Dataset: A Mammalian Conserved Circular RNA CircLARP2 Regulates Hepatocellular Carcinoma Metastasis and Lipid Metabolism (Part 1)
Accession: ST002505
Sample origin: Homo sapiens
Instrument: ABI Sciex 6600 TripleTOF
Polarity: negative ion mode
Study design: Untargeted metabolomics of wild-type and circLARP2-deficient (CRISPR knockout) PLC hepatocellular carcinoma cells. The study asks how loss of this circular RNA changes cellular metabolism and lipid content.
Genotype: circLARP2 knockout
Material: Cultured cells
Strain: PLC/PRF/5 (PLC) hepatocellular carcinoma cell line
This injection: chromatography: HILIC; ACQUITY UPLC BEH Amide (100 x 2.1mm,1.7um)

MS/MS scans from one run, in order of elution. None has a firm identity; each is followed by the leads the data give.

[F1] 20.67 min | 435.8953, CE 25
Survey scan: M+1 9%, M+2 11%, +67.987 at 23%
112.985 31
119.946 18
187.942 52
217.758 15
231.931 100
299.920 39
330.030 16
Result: Reads as inorganic or metal-containing ion. (p = 0.80)

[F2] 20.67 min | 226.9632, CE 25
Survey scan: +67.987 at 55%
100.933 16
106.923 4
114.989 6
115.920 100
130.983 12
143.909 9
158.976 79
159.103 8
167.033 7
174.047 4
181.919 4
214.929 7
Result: Reads as inorganic or metal-containing ion. (p = 0.80)

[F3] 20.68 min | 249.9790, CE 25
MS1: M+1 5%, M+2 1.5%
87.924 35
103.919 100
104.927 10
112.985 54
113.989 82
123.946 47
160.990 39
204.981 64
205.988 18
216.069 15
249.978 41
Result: Reads as inorganic or metal-containing ion. (p = 0.80)

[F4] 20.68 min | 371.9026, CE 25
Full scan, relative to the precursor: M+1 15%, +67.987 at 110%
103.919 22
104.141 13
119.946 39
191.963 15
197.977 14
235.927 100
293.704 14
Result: Reads as inorganic or metal-containing ion. (p = 0.80)

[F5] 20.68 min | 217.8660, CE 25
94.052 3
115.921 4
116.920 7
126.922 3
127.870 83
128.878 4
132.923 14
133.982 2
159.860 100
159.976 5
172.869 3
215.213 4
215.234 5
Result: Reads as inorganic or metal-containing ion. (p = 0.80)

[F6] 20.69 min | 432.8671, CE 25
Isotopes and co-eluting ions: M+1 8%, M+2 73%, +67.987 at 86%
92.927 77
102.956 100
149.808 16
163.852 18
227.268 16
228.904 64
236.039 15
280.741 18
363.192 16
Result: Reads as inorganic or metal-containing ion. A better scan would help confirm this. (p = 0.78)

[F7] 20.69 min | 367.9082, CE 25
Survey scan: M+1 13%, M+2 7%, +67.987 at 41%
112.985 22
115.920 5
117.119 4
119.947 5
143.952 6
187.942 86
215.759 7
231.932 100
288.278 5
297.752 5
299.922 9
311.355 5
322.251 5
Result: Reads as inorganic or metal-containing ion. (p = 0.80)

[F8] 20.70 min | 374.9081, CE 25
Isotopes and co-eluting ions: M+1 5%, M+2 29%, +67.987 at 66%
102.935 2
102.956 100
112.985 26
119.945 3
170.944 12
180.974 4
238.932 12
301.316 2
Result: Probably not a sample metabolite as such: salt cluster ion, C5H5O10ClNa5-. (p = 0.97)

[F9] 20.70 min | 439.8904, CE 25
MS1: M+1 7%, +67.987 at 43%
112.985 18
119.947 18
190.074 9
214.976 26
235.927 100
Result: Reads as inorganic or metal-containing ion. (p = 0.80)

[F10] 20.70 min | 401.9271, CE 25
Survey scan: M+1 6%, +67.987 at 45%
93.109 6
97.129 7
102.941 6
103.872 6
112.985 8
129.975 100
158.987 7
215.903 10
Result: Reads as inorganic or metal-containing ion. (p = 0.65)

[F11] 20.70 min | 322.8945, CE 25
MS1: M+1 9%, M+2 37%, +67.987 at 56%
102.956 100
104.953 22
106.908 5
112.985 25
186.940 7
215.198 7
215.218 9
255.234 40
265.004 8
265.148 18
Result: Reads as inorganic or metal-containing ion. (p = 0.80)

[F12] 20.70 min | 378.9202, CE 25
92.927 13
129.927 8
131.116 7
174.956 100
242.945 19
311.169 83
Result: Reads as inorganic or metal-containing ion. A better scan would help confirm this. (p = 0.78) The spectrum may be mixed.

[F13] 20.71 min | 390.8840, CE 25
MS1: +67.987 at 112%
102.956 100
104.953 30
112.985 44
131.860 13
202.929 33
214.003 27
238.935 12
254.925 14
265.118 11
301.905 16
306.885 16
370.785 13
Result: Reads as inorganic or metal-containing ion. (p = 0.80)

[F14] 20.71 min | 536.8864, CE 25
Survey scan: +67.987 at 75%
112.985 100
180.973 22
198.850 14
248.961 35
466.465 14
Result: Reads as inorganic or metal-containing ion. (p = 0.65)

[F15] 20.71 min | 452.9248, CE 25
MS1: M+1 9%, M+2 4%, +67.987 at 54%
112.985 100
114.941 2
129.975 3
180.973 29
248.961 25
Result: Reads as inorganic or metal-containing ion. (p = 0.80)
